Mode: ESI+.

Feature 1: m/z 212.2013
70.0655/0.49 <C4H8N+ (loss of C9H18O)>
71.0688/0.18
79.0546/0.03 <C6H7+ (loss of C7H19NO)>
81.0701/0.26 <C6H9+ (loss of C7H17NO)>
86.0967/0.41 <C5H12N+ (loss of C8H14O)>
87.0999/0.30
91.0544/0.05 <C7H7+ (loss of C6H19NO)>
93.0701/0.06 <C7H9+ (loss of C6H17NO)>
95.0489/0.03 <C6H7O+ (loss of C7H19N)>
95.0856/0.20 <C7H11+ (loss of C6H15NO)>
97.0647/0.05 <C6H9O+ (loss of C7H17N)>
98.0605/0.21 <C5H8NO+ (loss of C8H18)>
99.0558/0.03
99.0633/0.06
105.0702/0.03 <C8H9+ (loss of C5H17NO)>
107.0858/0.05 <C8H11+ (loss of C5H15NO)>
109.1013/0.05 <C8H13+ (loss of C5H13NO)>
111.0805/0.03 <C7H11O+ (loss of C6H15N)>
114.0915/0.04 <C6H12NO+ (loss of C7H14)>
115.0953/0.05
121.1012/0.19
128.0265/0.18
135.1171/0.06 <C10H15+ (loss of C3H11NO)>
136.0754/0.03
139.1317/0.04
166.0863/0.04
166.1217/0.03
168.0787/0.03
177.1640/0.34 <C13H21+ (loss of H2O + NH3)>
182.0975/0.03
183.1813/0.03
184.1535/0.13
185.9811/0.03
194.0819/0.06
194.1170/0.04
212.2012/1.00 <C13H26NO+ precursor>
Result: Best ion formula, uncertain: C13H26NO+. Retention 525 s.

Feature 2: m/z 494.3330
72.0447/0.10 <C3H6NO+>
74.0605/0.06 <C3H8NO+>
79.0545/0.05 <C6H7+>
81.0702/0.09 <C6H9+>
85.0287/0.13 <C4H5O2+>
86.0602/0.04
91.0544/0.04
93.0699/0.07 <C7H9+>
95.0856/0.09 <C7H11+>
97.0286/0.05 <C5H5O2+>
102.0551/0.03
104.0709/0.06 <C4H10NO2+>
105.0701/0.05 <C8H9+>
107.0856/0.04 <C8H11+>
109.1014/0.04 <C8H13+>
121.1012/0.04 <C9H13+>
127.0392/0.03
135.1169/0.04
206.1024/0.06 <C8H16NO5+>
224.1133/0.21 <C8H18NO6+>
278.2479/0.08
296.2584/0.15 <C18H34NO2+ (loss of C6H14O7)>
314.2687/1.00 <C18H36NO3+ (loss of C6H12O6)>
356.2804/0.04 <C20H38NO4+ (loss of C4H10O5)>
447.3471/0.03
458.3134/0.05 <C24H44NO7+ (loss of 2 H2O)>
476.3228/0.49 <C24H46NO8+ (loss of H2O)>
Result: Ion C24H48NO9+, likely [M+H]+ of C24H47NO9; structure open. Retention 539 s.

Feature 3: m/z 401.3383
70.0655/0.27 <C4H8N+>
71.0496/0.11 <C4H7O+>
72.0813/0.01
74.0241/0.06 <C2H4NO2+>
81.0702/0.02 <C6H9+>
83.0857/0.02 <C6H11+>
86.0967/0.02 <C5H12N+>
88.0759/0.05 <C4H10NO+>
93.0700/0.02 <C7H9+>
95.0859/0.02 <C7H11+>
97.0649/0.01
97.1014/0.03 <C7H13+>
99.0443/0.01
107.0859/0.02 <C8H11+>
109.1014/0.02 <C8H13+>
112.0759/0.06 <C6H10NO+>
114.0551/0.02
116.0708/0.43 <C5H10NO2+>
121.1017/0.02
158.0816/0.16 <C7H12NO3+>
226.2174/0.01
278.2479/0.01
324.2539/0.09 <C19H34NO3+ (loss of C3H11NO)>
337.1810/0.02
342.2648/0.20 <C19H36NO4+ (loss of C3H9N)>
383.1860/0.06
401.3384/1.00 <C22H45N2O4+ precursor>
Result: Best ion formula, uncertain: C22H45N2O4+. Retention 569 s.

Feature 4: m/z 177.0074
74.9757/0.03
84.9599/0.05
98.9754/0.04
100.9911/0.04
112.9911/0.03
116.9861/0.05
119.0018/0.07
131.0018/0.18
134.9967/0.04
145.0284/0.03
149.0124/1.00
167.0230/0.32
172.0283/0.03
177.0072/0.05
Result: Likely metal adduct ion. Retention 78 s.

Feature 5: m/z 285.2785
71.0859/0.30 <C5H11+>
81.0702/0.06 <C6H9+>
83.0858/0.09 <C6H11+>
84.9597/0.04
85.1015/0.22 <C6H13+>
89.0599/0.24
93.0705/0.04 <C7H9+ (loss of C11H28O2)>
95.0855/0.09 <C7H11+ (loss of C11H26O2)>
97.1017/0.05 <C7H13+ (loss of C11H24O2)>
100.1190/0.05
103.0754/0.12 <C5H11O2+ (loss of C13H26)>
121.1010/0.07 <C9H13+ (loss of C9H24O2)>
131.1068/0.05 <C7H15O2+ (loss of C11H22)>
164.9206/0.42
246.9109/0.08
257.2478/1.00 <C16H33O2+ (loss of C2H4)>
274.9056/0.27
Result: Likely ethyl hexadecanoate, CCCCCCCCCCCCCCCC(=O)OCC or a close isomer (C18H36O2, [M+H]+). Class: Fatty Acyls. Retention 389 s.
Chance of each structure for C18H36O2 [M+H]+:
  ethyl hexadecanoate, CCCCCCCCCCCCCCCC(=O)OCC 72%
  none of these 28%

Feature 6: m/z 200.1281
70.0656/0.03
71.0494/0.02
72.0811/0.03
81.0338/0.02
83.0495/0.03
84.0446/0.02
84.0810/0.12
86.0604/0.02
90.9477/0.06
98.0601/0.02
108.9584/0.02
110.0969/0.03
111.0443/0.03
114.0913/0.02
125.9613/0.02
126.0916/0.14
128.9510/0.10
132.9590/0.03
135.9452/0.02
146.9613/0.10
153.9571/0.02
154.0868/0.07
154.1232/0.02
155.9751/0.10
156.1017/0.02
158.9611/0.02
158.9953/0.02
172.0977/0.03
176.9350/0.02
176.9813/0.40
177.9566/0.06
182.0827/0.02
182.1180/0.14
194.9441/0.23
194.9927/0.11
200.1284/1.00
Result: Composition C10H18NO3+; not identified further. Retention 45 s.

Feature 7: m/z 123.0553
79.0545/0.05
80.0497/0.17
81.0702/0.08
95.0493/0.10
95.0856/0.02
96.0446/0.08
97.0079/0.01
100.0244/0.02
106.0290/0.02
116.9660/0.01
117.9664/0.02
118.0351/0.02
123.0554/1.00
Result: [M+H]+ of C6H6N2O; a weak lead is Nicotinamide, NC(=O)c1cccnc1 or something close to it. Retention 407 s.

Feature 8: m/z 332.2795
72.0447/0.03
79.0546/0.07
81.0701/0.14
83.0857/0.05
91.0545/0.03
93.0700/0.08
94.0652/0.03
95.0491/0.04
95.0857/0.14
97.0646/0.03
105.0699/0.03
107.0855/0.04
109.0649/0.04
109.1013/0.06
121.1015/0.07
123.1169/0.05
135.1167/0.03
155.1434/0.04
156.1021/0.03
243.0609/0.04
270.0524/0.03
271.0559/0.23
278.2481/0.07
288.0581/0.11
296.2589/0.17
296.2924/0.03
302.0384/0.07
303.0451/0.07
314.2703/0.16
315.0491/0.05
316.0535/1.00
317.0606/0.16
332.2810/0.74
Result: Ion C18H38NO4+, likely [M+H]+ of C18H37NO4; structure open. Retention 556 s.

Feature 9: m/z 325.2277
81.0700/0.04
84.0810/0.19 <C5H10N+>
85.0286/0.02
86.0966/1.00 <C5H12N+>
91.0544/0.71 <C7H7+ benzyl/tropylium>
95.0857/0.03
97.0286/0.03
107.0856/0.03
111.0806/0.02
119.0857/0.03
121.1013/0.02
123.0416/0.03
123.0808/0.02
163.0390/0.12
173.0964/0.02
193.0839/0.09
233.1654/0.37 <C14H21N2O+ (loss of C7H8)>
237.1103/0.04
265.1061/0.03
267.0872/0.02
267.1211/0.06
307.1532/0.05
325.2292/0.43 <C21H29N2O+ precursor>
Result: [M]+ of C21H29N2O, probably Denatonium, CC[N+](CC)(CC(=O)Nc1c(C)cccc1C)Cc1ccccc1. Class: Carboxylic acids and derivatives. Retention 531 s.
Chance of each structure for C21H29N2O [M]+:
  Denatonium, CC[N+](CC)(CC(=O)Nc1c(C)cccc1C)Cc1ccccc1 87%
  none of these 13%

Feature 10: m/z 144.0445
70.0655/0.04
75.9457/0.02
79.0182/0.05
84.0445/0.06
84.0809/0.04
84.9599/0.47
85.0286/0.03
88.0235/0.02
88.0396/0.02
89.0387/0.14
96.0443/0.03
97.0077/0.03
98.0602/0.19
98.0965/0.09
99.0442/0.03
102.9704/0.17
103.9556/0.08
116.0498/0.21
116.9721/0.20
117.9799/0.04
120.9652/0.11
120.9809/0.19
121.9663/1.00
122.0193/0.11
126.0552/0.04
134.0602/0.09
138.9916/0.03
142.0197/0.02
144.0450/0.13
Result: Composition C9H6NO+; not identified further. This ion alone may not settle the call. Some main peaks are unassigned, so the spectrum may be mixed. Retention 545 s.

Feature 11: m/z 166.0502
84.9599/0.02
93.0700/0.01
95.0494/0.11 <C6H7O+ (loss of C2HNO2)>
100.1125/0.01
102.9706/0.01
103.0545/0.01
107.0370/0.01
108.0445/0.02 <C6H6NO+ (loss of C2H2O2)>
110.0604/0.12 <C6H8NO+ (loss of C2O2)>
115.0241/0.02
119.9516/0.01
120.0811/0.18
120.9811/0.01
121.0649/0.01
122.0604/0.05 <C7H8NO+ (loss of CO2)>
123.0444/0.04 <C7H7O2+ (loss of HNCO)>
124.0764/0.01
124.0866/0.01
128.9864/0.01
138.0553/0.05 <C7H8NO2+ (loss of CO)>
138.0917/0.01
142.9674/0.06
143.0025/0.01
143.0193/0.01
151.0268/0.05 <C7H5NO3+•>
161.0126/0.02
161.0299/0.07
166.0504/1.00 <C8H8NO3+ precursor>
Result: Ion C8H8NO3+, likely [M+H]+ of C8H7NO3; structure open. Retention 81 s.
Chance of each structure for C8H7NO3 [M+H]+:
  Coixol, COc1ccc2nc(O)oc2c1 44%
  5-methoxy-3H-1,3-benzoxazol-2-one, COc1ccc2oc(=O)[nH]c2c1 11%
  none of these 45%

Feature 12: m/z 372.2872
86.0967/1.00 <C5H12N+>
146.1178/0.13 <C7H16NO2+>
199.1808/0.34 <C11H23N2O+ (loss of C8H15NO3)>
227.1759/0.12 <C12H23N2O2+ (loss of C7H15NO2)>
259.2018/0.04
Result: Ion C19H38N3O4+, likely [M+H]+ of C19H37N3O4; structure open. This scan alone may not settle the call. Retention 521 s.

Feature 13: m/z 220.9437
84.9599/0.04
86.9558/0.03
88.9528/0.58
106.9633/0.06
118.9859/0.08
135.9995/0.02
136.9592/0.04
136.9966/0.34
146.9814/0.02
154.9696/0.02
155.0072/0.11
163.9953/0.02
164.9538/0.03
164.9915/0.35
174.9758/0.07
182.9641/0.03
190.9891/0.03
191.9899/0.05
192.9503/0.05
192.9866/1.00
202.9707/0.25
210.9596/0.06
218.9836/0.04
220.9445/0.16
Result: Likely inorganic or metal-containing ion. Retention 54 s.

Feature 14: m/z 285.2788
71.0860/0.28 <C5H11+>
79.0547/0.05 <C6H7+>
81.0703/0.05 <C6H9+>
83.0496/0.04 <C5H7O+>
83.0858/0.10 <C6H11+>
85.1014/0.23 <C6H13+>
89.0601/0.19
91.0605/0.03
94.9273/0.04
95.0856/0.08 <C7H11+ (loss of C11H26O2)>
97.1008/0.04 <C7H13+ (loss of C11H24O2)>
103.0757/0.08 <C5H11O2+ (loss of C13H26)>
117.0911/0.06 <C6H13O2+ (loss of C12H24)>
135.1163/0.04 <C10H15+ (loss of C8H22O2)>
164.9207/0.17
184.9570/0.05
207.9729/0.05
210.9648/0.05
256.8953/0.05
257.2479/1.00 <C16H33O2+ (loss of C2H4)>
264.9170/0.05
274.9048/0.16
275.2582/0.05
285.2785/0.06 <C18H37O2+ precursor>
Result: Likely ethyl hexadecanoate, CCCCCCCCCCCCCCCC(=O)OCC or a close isomer (C18H36O2, [M+H]+). Retention 353 s.
Chance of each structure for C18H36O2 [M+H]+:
  ethyl hexadecanoate, CCCCCCCCCCCCCCCC(=O)OCC 72%
  none of these 28%

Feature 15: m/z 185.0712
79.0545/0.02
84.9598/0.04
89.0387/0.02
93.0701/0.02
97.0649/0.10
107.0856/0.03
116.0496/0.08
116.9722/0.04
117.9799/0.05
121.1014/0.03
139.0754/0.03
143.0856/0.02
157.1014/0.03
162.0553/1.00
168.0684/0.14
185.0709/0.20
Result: Small ions: 116.0496 C8H6N+, 97.0649 C6H9O+. Retention 533 s.

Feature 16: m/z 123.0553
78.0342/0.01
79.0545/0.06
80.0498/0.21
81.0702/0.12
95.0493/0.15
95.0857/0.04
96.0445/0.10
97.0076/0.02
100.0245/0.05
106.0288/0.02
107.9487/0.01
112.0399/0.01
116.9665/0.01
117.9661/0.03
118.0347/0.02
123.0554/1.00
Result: [M+H]+ of C6H6N2O; a weak lead is Nicotinamide, NC(=O)c1cccnc1 or something close to it. Retention 360 s.

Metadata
Study organism: Solanum lycopersicum
MS platform: Q Exactive
Study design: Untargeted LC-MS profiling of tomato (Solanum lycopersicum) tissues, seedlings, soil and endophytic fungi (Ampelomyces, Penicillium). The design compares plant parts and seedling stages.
Sample: extract: methanol-water (1:1); material: soil; method: Scherzo column, positive ESI, Q Exactive
Project: Tomato Endophyte Positive Mode
Tags: Tomato, Endophyte
MassIVE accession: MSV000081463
